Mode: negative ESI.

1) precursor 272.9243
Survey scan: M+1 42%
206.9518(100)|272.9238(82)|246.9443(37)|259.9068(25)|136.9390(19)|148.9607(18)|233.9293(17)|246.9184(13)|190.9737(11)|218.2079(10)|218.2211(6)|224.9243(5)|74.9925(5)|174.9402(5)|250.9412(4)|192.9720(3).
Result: Likely inorganic or metal-containing ion. Observed at 927 s. Energy setting: 35.

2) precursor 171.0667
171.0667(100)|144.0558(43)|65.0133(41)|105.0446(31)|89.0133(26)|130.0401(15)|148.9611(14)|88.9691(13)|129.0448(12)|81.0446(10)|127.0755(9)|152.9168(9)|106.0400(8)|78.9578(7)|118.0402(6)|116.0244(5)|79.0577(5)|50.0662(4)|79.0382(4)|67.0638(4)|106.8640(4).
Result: Best ion formula, uncertain: C9H7N4-. This spectrum alone may not be enough to confirm it. Observed at 928 s. Energy setting: 35.

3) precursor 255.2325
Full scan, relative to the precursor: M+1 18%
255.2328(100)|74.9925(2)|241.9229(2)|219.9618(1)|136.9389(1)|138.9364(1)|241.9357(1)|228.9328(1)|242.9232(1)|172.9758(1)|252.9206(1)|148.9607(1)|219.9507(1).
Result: Best ion formula, uncertain: C16H31O2-. Observed at 930 s. Energy setting: 35.

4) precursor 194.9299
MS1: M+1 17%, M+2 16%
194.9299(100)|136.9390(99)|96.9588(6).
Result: Likely inorganic or metal-containing ion. Observed at 931 s. Energy setting: 35.

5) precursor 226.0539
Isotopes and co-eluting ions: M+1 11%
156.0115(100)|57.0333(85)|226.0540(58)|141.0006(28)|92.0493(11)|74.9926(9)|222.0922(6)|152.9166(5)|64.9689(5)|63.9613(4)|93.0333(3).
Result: Best ion formula, uncertain: C10H12NO3S-. This spectrum alone may not be enough to confirm it. Observed at 932 s. Energy setting: 35.

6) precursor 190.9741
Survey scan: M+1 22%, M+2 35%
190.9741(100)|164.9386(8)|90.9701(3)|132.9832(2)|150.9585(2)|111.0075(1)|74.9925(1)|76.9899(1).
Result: Best ion formula, uncertain: C8H3N2S2-. Observed at 933 s. Energy setting: 35.

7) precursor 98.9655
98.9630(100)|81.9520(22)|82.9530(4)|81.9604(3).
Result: Likely inorganic or metal-containing ion. The spectrum may be mixed. Observed at 933 s. Energy setting: 35.

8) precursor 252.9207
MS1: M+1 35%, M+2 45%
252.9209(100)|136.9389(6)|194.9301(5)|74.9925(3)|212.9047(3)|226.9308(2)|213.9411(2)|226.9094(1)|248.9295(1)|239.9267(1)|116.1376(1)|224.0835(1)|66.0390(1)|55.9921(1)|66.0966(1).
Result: Likely inorganic or metal-containing ion. Observed at 936 s. Energy setting: 35.

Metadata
Mass spectrometer: Q Exactive
Preparation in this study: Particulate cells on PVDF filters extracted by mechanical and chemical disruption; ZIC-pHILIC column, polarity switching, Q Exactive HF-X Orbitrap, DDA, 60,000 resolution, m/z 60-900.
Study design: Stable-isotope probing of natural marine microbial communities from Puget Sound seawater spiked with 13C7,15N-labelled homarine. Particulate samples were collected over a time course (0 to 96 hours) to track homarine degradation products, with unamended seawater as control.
This injection: method: HILIC negative mode DDA; material: marine particulate matter on filter; treatment: 13C7,15N-labelled homarine; dose: 90 nM; time: 12 hours; latitude and longitude as deposited: 48.15 N, 123.01 W; setting: Puget Sound seawater, 8 m depth, summer
Data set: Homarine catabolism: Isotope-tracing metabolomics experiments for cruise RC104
